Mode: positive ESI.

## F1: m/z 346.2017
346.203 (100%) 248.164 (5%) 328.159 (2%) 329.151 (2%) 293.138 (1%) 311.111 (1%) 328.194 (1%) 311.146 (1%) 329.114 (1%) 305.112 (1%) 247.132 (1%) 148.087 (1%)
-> Best ion formula, uncertain: C20H28NO4+. This scan alone may not settle the call. Retention 3.7 min.

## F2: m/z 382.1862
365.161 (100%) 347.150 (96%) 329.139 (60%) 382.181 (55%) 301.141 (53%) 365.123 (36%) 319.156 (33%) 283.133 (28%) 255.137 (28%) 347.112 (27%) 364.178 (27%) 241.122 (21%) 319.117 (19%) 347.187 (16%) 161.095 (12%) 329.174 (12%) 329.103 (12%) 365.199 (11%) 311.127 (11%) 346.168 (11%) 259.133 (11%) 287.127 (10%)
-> Ranked ion formulas (unconfirmed): C19H28NO7+ 0.87. If C19H28NO7+: assigned ions: 365.161 C19H25O7+, 347.150 C19H23O6+, 329.139 C19H21O5+, 319.156 C18H23O5+, 319.117 C17H19O6+, 311.127 C19H19O4+, 287.127 C17H19O4+, 283.133 C18H19O3+, 259.133 C16H19O3+, 255.137 C17H19O2+, 241.122 C16H17O2+, 161.095 C11H13O+. Neutral losses: H2O + NH3 to 347.150. Retention 4.3 min.

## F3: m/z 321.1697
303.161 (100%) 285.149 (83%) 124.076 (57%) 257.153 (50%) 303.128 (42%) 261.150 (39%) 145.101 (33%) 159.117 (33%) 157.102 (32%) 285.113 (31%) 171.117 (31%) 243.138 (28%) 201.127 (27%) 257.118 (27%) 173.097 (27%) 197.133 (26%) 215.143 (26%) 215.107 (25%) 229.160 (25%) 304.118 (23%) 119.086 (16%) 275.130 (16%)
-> Neutral losses: 2 H2O to 285.149, CH2O2 + H2O to 257.153, C6H10O5 to 159.117. Small ions: 171.117 C13H15+, 159.117 C12H15+, 157.102 C12H13+, 145.101 C11H13+, 124.076 C7H10NO+, 119.086 C9H11+. Retention 4.5 min.

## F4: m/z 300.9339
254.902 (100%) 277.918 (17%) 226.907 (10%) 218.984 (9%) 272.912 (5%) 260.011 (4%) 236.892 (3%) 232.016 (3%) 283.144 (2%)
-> Likely inorganic or metal-containing ion. Confidence 0.80. Retention 0.7 min.

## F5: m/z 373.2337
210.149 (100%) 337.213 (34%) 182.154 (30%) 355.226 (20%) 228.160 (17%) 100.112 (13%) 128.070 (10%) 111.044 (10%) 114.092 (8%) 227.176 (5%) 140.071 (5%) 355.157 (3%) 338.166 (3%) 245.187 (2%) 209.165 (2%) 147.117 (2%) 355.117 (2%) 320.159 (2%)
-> [M+H]+ of C18H32N2O6; a weak lead is O=C(O)CCCCC(=O)NCCCCCCNC(=O)CCCCC(=O)O or something close to it. Likely class: Carboxylic acids and derivatives. Confidence 0.51. Retention 4.5 min.
Peak formulas, by exact mass: m/z 100.112 C6H14N+; m/z 111.044 C6H7O2+; m/z 114.092 C6H12NO+; m/z 128.070 C6H10NO2+; m/z 140.071 C7H10NO2+; m/z 182.154 C11H20NO+; m/z 210.149 C12H20NO2+; m/z 227.176 C12H23N2O2+; m/z 228.160 C12H22NO3+; m/z 337.213 C18H29N2O4+
Ranked candidates for C18H32N2O6 [M+H]+: O=C(O)CCCCC(=O)NCCCCCCNC(=O)CCCCC(=O)O, p=0.25; not listed, p=0.75

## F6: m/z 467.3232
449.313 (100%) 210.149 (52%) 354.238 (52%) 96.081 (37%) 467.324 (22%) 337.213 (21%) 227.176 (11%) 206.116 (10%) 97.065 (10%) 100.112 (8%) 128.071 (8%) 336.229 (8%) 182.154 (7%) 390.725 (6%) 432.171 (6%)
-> C24H43N4O5+; most likely C24H42N4O5 as [M+H]+. No structure assigned. Confidence 0.88. Retention 4.1 min.
Peak formulas, by exact mass: m/z 96.081 C6H10N+; m/z 97.065 C6H9O+; m/z 100.112 C6H14N+; m/z 128.071 C6H10NO2+; m/z 182.154 C11H20NO+; m/z 206.116 C10H14N4O+•; m/z 210.149 C12H20NO2+; m/z 227.176 C12H23N2O2+; m/z 336.229 C18H30N3O3+; m/z 337.213 C18H29N2O4+; m/z 354.238 C18H32N3O4+; m/z 449.313 C24H41N4O4+; m/z 467.324 precursor

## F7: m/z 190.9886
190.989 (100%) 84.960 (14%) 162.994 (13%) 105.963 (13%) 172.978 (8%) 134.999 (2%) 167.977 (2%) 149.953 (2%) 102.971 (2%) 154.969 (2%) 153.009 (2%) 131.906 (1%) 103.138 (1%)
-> Likely inorganic or metal-containing ion. Confidence 0.80. Retention 0.6 min.

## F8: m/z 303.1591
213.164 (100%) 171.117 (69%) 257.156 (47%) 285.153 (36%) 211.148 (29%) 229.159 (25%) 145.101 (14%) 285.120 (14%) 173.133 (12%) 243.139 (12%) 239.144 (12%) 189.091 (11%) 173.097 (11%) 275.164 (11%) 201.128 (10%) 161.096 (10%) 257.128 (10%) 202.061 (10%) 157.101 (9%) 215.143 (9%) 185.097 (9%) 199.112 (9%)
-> Neutral losses: CO to 275.164, CH2O2 + H2O to 239.144, C2H2O3 to 229.159, C5H8O4 to 171.117. Small ions: 173.133 C13H17+, 171.117 C13H15+, 157.101 C12H13+, 145.101 C11H13+. Retention 4.5 min.

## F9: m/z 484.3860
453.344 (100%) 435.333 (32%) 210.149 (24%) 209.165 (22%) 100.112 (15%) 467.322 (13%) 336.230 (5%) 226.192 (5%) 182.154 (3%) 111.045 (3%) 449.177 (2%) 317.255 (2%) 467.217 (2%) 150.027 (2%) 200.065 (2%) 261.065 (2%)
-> Neutral losses: CH5N to 453.344. Small ions: 100.112 C6H14N+. Retention 4.7 min.

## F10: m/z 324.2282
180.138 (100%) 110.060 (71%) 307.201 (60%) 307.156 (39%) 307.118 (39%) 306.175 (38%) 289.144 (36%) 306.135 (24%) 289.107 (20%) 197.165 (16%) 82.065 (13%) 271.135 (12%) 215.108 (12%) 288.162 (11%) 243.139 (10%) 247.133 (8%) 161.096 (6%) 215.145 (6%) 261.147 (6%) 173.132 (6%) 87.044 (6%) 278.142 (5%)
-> Ion formula C17H30N3O3+; adduct and structure open. This scan alone may not settle the call. Confidence 0.95. Retention 4.8 min.
Peak formulas, by exact mass: m/z 82.065 C5H8N+; m/z 87.044 C4H7O2+; m/z 110.060 C6H8NO+; m/z 161.096 C11H13O+; m/z 173.132 C13H17+; m/z 180.138 C11H18NO+; m/z 197.165 C11H21N2O+; m/z 307.201 C17H27N2O3+

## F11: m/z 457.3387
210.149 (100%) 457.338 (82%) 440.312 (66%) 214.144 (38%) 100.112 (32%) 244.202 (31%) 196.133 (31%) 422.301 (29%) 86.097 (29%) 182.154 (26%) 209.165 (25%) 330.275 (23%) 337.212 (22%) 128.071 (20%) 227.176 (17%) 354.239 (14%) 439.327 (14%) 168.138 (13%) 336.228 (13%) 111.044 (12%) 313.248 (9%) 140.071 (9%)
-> C23H45N4O5+; most likely C23H44N4O5 as [M+H]+. No structure assigned. Confidence 0.87. Retention 4.1 min.
Peak formulas, by exact mass: m/z 86.097 C5H12N+; m/z 100.112 C6H14N+; m/z 111.044 C6H7O2+; m/z 128.071 C6H10NO2+; m/z 140.071 C7H10NO2+; m/z 168.138 C10H18NO+; m/z 182.154 C11H20NO+; m/z 196.133 C11H18NO2+; m/z 209.165 C12H21N2O+; m/z 210.149 C12H20NO2+; m/z 214.144 C11H20NO3+; m/z 227.176 C12H23N2O2+; m/z 244.202 C12H26N3O2+; m/z 313.248 C17H33N2O3+; m/z 330.275 C17H36N3O3+; m/z 336.228 C20H32O4+•; m/z 354.239 C18H32N3O4+; m/z 422.301 C23H40N3O4+; m/z 439.327 C23H43N4O4+; m/z 440.312 C23H42N3O5+; m/z 457.338 precursor

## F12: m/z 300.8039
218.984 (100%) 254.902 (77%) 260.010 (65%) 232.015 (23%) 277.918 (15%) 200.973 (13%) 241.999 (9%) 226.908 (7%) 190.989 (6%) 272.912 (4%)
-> Likely inorganic or metal-containing ion. Confidence 0.65. Retention 0.7 min.

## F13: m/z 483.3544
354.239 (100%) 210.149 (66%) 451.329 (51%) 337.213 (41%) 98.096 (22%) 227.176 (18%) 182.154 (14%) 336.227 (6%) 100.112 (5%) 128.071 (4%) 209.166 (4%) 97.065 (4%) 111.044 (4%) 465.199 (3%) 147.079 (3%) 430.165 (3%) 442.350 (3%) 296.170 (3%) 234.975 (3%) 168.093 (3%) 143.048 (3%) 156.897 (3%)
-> C25H47N4O5+; most likely C25H46N4O5 as [M+H]+. No structure assigned. Confidence 0.85. Retention 4.8 min.
Peak formulas, by exact mass: m/z 98.096 C6H12N+; m/z 100.112 C6H14N+; m/z 128.071 C6H10NO2+; m/z 182.154 C11H20NO+; m/z 209.166 C12H21N2O+; m/z 210.149 C12H20NO2+; m/z 227.176 C12H23N2O2+; m/z 336.227 C18H30N3O3+; m/z 337.213 C18H29N2O4+; m/z 354.239 C18H32N3O4+; m/z 451.329 C24H43N4O4+

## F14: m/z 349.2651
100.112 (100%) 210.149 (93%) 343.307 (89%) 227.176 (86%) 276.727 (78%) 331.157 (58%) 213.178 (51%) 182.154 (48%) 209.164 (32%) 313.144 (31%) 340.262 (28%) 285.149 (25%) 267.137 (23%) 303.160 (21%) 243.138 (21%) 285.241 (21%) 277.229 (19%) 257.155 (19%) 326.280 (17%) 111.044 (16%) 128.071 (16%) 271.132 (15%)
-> Small ions: 100.112 C6H14N+. Retention 4.7 min.

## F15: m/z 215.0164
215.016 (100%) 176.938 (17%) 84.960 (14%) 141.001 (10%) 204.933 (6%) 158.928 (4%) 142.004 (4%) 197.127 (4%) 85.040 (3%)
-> Ion formula C6H8NaO7+; adduct and structure open. This ion alone may not settle the call. Retention 0.9 min.

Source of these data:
Source given for the study: environmental samples
Mass spectrometer: Q Exactive
Preparation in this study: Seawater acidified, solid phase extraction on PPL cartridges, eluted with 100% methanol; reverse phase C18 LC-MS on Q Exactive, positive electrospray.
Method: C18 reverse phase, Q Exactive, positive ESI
Extract: solid phase extraction (PPL), methanol
Material: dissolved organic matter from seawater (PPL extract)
Dataset: Lab ETNP 2017 and 2018
Keywords: DOM, marine metabolomes
MassIVE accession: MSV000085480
